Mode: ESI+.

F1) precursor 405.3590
97.1018 67 [C7H13+]
107.0708 122 [C4H11O3+]
111.1173 54 [C8H15+]
133.0867 999
151.0973 162 [C6H15O4+]
177.1131 141
195.1239 433 [C8H19O5+]
Result: Ion C23H49O5+, likely [M+H]+ of C23H48O5; structure open. Class: Organooxygen compounds. Estimated probability 0.99. Retention 626 s.
Ranked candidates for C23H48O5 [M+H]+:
- 2-[2-[2-(2-pentadecoxyethoxy)ethoxy]ethoxy]ethanol, CCCCCCCCCCCCCCCOCCOCCOCCOCCO: 30%
- none of these: 70%

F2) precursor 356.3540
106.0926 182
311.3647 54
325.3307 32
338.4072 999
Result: Composition C22H46NO2+; not identified further. Much of the strong signal is not assigned to this ion. Retention 628 s.

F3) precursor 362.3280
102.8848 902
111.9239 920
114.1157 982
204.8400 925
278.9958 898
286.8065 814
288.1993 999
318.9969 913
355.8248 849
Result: Ion formula probably C20H44NO4+. A better scan would help confirm this. Retention 630 s.

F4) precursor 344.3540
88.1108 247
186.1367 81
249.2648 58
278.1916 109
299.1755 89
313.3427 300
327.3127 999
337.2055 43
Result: Ion formula probably C21H46NO2+. Retention 633 s.

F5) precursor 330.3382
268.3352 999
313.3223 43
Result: Composition C20H44NO2+; not identified further. Retention 635 s.

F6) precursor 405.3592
97.1019 81 [C7H13+]
107.0708 160 [C4H11O3+]
111.1171 52 [C8H15+]
133.0866 999
135.0372 53
151.0976 142 [C6H15O4+]
154.0413 32
177.1138 149
189.8953 35
195.1239 482 [C8H19O5+]
327.1763 86
386.0867 41
Result: Ion C23H49O5+, likely [M+H]+ of C23H48O5; structure open. Class: Organooxygen compounds. Estimated probability 0.99. Retention 635 s.
Ranked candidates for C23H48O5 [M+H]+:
- 2-[2-[2-(2-pentadecoxyethoxy)ethoxy]ethoxy]ethanol, CCCCCCCCCCCCCCCOCCOCCOCCOCCO: 30%
- none of these: 70%

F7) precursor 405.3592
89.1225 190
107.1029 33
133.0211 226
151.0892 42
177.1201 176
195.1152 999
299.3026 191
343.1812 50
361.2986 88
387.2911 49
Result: Composition C23H49O5+; not identified further. A better scan would help confirm this. Retention 635 s.

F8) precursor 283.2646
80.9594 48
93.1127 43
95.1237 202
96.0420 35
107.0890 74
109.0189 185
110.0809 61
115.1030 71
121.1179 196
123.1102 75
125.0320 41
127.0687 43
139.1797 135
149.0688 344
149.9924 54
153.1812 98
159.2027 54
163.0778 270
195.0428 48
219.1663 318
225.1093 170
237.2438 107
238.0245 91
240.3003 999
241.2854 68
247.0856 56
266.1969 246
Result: Ion formula probably C18H35O2+. A better scan would help confirm this. Much of the strong signal is not assigned to this ion. Retention 638 s.

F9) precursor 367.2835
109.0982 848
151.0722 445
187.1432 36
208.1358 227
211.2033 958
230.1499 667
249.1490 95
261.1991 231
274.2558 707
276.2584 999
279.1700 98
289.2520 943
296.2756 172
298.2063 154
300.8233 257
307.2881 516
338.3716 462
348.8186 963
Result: Composition C20H40NaO4+; not identified further. This ion alone may not settle the call. Much of the strong signal is not assigned to this ion. Retention 638 s.

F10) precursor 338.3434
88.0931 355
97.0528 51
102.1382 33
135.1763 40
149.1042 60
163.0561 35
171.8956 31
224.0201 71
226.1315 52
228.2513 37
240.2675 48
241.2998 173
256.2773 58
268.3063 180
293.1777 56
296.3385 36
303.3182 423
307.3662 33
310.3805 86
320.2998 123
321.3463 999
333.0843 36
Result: Ion formula probably C22H44NO+. A better scan would help confirm this. Much of the strong signal is not assigned to this ion. Retention 638 s.

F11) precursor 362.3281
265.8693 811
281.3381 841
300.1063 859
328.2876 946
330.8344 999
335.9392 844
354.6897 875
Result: Ion formula probably C20H44NO4+. A better scan would help confirm this. Retention 639 s.

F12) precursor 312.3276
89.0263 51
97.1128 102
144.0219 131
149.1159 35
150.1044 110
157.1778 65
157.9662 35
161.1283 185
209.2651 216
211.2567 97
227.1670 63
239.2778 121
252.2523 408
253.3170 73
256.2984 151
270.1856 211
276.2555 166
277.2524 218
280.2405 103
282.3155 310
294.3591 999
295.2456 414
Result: Ion formula probably C20H42NO+. A better scan would help confirm this. Much of the strong signal is not assigned to this ion. Retention 640 s.

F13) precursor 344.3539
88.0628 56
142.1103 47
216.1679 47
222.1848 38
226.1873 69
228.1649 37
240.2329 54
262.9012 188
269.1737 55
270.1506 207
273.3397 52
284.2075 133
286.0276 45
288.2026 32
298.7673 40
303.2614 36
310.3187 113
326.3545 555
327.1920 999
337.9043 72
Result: Ion formula probably C21H46NO2+. Much of the strong signal is not assigned to this ion. Retention 642 s.

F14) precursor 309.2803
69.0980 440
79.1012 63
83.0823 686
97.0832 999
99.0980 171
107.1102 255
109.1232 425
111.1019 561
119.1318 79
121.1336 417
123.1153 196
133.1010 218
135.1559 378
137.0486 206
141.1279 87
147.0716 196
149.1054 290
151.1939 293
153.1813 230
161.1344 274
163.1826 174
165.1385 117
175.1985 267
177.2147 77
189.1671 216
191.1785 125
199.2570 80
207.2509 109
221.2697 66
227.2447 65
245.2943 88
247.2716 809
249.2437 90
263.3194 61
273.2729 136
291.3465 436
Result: Ion formula probably C20H37O2+. Much of the strong signal is not assigned to this ion. Retention 644 s.

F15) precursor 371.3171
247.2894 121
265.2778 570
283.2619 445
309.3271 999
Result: Ion formula probably C22H43O4+. A better scan would help confirm this. Much of the strong signal is not assigned to this ion. Retention 645 s.

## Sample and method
Organism: Homo sapiens
Instrument: LTQ Orbitrap Velos
Strain: HEK293T
Time: 48 h
Material: cells
Dataset: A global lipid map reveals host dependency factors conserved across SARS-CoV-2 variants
